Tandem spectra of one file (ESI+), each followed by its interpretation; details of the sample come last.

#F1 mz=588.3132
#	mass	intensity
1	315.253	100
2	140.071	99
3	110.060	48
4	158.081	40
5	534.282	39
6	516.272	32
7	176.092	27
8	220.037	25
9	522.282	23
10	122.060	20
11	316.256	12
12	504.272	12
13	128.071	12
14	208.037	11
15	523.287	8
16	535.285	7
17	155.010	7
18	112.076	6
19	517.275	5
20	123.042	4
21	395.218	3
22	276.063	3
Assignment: Losses from the precursor: 3 H2O to 534.282. Candidate ion formulas, none certain: C27H46N3O11+ (score 0.15, explains 91%). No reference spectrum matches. Retention 373 s.

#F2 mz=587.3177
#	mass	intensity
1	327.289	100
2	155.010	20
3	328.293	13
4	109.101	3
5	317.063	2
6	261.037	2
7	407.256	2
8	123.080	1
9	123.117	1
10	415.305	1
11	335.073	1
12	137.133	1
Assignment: A weak lead: LPI 17:0, C26H51O12P, [M+H]+. Confidence 0.60. Retention 450 s.
Peak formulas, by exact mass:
327.289 = C20H39O3+
155.010 = C3H8O5P+

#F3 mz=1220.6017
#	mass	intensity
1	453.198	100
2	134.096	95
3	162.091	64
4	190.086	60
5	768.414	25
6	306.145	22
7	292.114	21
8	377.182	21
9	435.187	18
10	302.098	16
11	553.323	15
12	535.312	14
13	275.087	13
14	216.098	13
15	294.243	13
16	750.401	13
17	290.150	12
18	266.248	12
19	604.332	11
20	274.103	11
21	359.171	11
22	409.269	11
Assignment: Likely formula C55H85N11O20 ([M+H]+, ion C55H86N11O20+). Class: Peptidomimetics. Confidence 0.71. Retention 394 s.
Peak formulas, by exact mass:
294.243 = C18H32NO2+
290.150 = C15H20N3O3+
266.248 = C17H32NO+
216.098 = C8H14N3O4+
190.086 = C11H12NO2+
162.091 = C10H12NO+
134.096 = C9H12N+

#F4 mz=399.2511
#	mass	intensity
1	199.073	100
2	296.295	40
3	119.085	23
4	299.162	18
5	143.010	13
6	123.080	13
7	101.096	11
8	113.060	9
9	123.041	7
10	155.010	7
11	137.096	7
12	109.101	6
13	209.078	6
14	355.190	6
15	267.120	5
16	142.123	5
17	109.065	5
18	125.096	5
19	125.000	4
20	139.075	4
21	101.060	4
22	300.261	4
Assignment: Likely Tri(butoxyethyl)phosphate, CCCCOCCOP(=O)(OCCOCCCC)OCCOCCCC (C18H39O7P, [M+H]+). Class: Organic phosphoric acids and derivatives. Confidence 0.88. Retention 450 s.
Peak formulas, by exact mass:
355.190 = C15H32O7P+ (loss of C3H8)
299.162 = C12H28O6P+ from *OP(=O)(OCCOCCCC)OCCOCCCC
199.073 = C6H16O5P+
155.010 = C3H8O5P+
143.010 = C2H8O5P+
139.075 = C8H11O2+
137.096 = C9H13O+
125.096 = C8H13O+
125.000 = C2H6O4P+
119.085 = C9H11+
113.060 = C6H9O2+
109.101 = C8H13+
109.065 = C7H9O+
101.096 = C6H13O+ from *CCOCCCC
101.060 = C5H9O2+
Chance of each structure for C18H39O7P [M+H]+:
Tri(butoxyethyl)phosphate, CCCCOCCOP(=O)(OCCOCCCC)OCCOCCCC (88%)
none of these (12%)

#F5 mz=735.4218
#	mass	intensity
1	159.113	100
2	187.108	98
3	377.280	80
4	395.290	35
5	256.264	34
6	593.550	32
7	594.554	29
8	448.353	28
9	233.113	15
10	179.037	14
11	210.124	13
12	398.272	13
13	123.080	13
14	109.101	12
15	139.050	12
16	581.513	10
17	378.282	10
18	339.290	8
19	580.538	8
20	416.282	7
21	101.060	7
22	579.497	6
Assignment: Small ions: 139.050 C6H7N2O2+, 109.101 C8H13+. No formula scored well. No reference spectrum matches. Retention 439 s.

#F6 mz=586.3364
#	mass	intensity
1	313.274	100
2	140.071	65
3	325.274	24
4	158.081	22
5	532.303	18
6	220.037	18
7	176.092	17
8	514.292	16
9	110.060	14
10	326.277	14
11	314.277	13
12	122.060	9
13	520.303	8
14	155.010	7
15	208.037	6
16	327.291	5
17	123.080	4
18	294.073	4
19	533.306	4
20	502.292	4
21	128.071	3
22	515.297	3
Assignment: Likely formula C26H52NO11P ([M+H]+, ion C26H53NO11P+). Confidence 0.75. Retention 428 s.
Peak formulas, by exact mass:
532.303 = C26H47NO8P+ (loss of 3 H2O)
520.303 = C25H47NO8P+ (loss of CH6O3)
514.292 = C26H45NO7P+ (loss of H8O4)
327.291 = C20H39O3+
325.274 = C20H37O3+
313.274 = C19H37O3+
294.073 = C10H17NO7P+
220.037 = C7H11NO5P+
208.037 = C6H11NO5P+
176.092 = C7H14NO4+
158.081 = C7H12NO3+
155.010 = C3H8O5P+
140.071 = C7H10NO2+
122.060 = C7H8NO+
110.060 = C6H8NO+

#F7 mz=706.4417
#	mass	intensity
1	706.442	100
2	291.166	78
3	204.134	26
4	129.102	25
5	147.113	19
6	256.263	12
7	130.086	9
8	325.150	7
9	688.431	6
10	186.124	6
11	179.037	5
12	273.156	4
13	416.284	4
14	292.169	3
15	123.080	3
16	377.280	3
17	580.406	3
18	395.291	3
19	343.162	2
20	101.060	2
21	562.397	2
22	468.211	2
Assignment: Small ions: 147.113 C6H15N2O2+. Candidate ion formulas, none certain: C41H60N3O7+ (score 0.10, explains 100%). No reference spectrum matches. Retention 388 s.

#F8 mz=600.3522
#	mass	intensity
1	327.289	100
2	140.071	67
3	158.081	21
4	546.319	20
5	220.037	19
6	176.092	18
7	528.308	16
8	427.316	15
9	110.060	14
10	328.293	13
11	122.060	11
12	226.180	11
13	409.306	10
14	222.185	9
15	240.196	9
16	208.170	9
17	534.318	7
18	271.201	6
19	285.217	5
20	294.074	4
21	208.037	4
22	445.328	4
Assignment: Losses from the precursor: 3 H2O to 546.319. Small ions: 158.081 C7H12NO3+. No formula scored well. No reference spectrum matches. Retention 441 s.

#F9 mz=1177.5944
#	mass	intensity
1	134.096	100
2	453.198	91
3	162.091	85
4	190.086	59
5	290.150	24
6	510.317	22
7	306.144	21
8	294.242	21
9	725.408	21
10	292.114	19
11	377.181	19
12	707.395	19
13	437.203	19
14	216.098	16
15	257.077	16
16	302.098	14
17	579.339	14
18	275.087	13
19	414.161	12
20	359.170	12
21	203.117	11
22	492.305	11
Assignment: [M+H]+ of C54H84N10O19; a weak lead is Lipopeptin A, CCC(C)CCCCCCCCCCC(=O)NC1C(=O)NC(CC(=O)O)C(=O)NC(CO)C(=O)NC(CO)C(=O)N(C)C(CC(N)=O)C(=O)N(C)C(Cc2ccccc2)C(=O)NC(C(O)CC(N)=O)C(=O)NC(CCC(=O)O)C(=O)OC1C or something close to it. Confidence 0.52. Retention 404 s.
Peak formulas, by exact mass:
306.144 = C15H20N3O4+
294.242 = C18H32NO2+
290.150 = C15H20N3O3+
216.098 = C8H14N3O4+
203.117 = C12H15N2O+
190.086 = C11H12NO2+
162.091 = C10H12NO+
134.096 = C9H12N+
Chance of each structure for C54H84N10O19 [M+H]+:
Lipopeptin A, CCC(C)CCCCCCCCCCC(=O)NC1C(=O)NC(CC(=O)O)C(=O)NC(CO)C(=O)NC(CO)C(=O)N(C)C(CC(N)=O)C(=O)N(C)C(Cc2ccccc2)C(=O)NC(C(O)CC(N)=O)C(=O)NC(CCC(=O)O)C(=O)OC1C (16%)
none of these (84%)

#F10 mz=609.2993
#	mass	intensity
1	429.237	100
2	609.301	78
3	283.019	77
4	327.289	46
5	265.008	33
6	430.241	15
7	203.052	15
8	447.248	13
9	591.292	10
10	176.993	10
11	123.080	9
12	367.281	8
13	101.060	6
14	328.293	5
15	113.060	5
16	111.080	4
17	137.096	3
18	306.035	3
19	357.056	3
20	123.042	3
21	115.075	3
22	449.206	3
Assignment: Likely formula C26H51O12P ([M+Na]+, ion C26H51NaO12P+). Class: Glycerophospholipids. Confidence 0.97. Retention 451 s.
Peak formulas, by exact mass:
609.301 = C26H51NaO12P+ (precursor)
591.292 = C26H49NaO11P+ (loss of H2O)
447.248 = C20H41NaO7P+ (loss of C6H10O5)
429.237 = C20H39NaO6P+ (loss of C6H12O6)
367.281 = C20H40NaO4+
327.289 = C20H39O3+
283.019 = C6H13NaO9P+
265.008 = C6H11NaO8P+
203.052 = C6H12NaO6+
176.993 = C3H7NaO5P+
113.060 = C6H9O2+
111.080 = C7H11O+
101.060 = C5H9O2+

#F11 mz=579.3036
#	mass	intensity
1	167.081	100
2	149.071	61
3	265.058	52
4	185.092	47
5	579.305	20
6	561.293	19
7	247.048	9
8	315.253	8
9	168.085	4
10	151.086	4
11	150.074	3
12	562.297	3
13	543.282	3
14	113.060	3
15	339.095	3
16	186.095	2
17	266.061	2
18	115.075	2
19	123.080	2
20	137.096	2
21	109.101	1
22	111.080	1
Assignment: Losses from the precursor: H2O to 561.293. Candidate ion formulas, none certain: C28H43N4O9+ (score 0.09, explains 98%). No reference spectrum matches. Retention 377 s.

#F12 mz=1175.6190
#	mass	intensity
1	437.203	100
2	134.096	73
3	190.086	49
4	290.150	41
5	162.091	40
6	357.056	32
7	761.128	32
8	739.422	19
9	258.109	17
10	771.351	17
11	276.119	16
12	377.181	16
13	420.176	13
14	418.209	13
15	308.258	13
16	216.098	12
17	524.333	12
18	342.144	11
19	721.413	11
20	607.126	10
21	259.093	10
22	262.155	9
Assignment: Small ions: 134.096 C9H12N+. No formula scored well. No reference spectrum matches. Retention 419 s.

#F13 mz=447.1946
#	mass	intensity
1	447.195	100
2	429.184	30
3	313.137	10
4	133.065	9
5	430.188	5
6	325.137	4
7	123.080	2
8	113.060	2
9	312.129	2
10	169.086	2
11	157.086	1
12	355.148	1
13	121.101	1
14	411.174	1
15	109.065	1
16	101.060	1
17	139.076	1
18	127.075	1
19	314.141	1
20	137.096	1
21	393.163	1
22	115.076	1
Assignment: Ion formula probably C23H31N2O5S+. Confidence 0.68. Retention 331 s.
Peak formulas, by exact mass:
447.195 = C23H31N2O5S+ (precursor)
429.184 = C23H29N2O4S+ (loss of H2O)
411.174 = C23H27N2O3S+ (loss of 2 H2O)
355.148 = C20H23N2O2S+ (loss of C3H8O3)
325.137 = C19H21N2OS+ (loss of C4H10O4)
313.137 = C18H21N2OS+ (loss of C5H10O4)
169.086 = C9H13O3+
157.086 = C8H13O3+
133.065 = C9H9O+
121.101 = C9H13+
113.060 = C6H9O2+

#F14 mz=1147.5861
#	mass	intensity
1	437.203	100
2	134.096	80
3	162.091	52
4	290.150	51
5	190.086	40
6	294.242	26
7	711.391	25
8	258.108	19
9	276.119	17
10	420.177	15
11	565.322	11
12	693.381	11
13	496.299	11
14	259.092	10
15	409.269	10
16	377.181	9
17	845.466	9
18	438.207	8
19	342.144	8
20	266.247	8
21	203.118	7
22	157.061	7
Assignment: Small ions: 157.061 C6H9N2O3+, 134.096 C9H12N+. No formula scored well. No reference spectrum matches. Retention 400 s.

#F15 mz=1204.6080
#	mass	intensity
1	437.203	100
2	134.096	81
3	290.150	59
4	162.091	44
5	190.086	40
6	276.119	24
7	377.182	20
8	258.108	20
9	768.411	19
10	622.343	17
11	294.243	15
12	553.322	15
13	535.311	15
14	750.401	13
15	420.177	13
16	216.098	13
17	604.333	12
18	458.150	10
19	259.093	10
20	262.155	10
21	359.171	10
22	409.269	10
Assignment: Small ions: 134.096 C9H12N+. No formula scored well. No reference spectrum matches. Retention 399 s.

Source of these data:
Species: Streptomyces sp.
Mass spectrometer: Q Exactive
Extract: methanol
Time: 14 days
Method: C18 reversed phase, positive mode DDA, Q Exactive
Material: culture extract
Medium: ISP-2 agar
Dataset: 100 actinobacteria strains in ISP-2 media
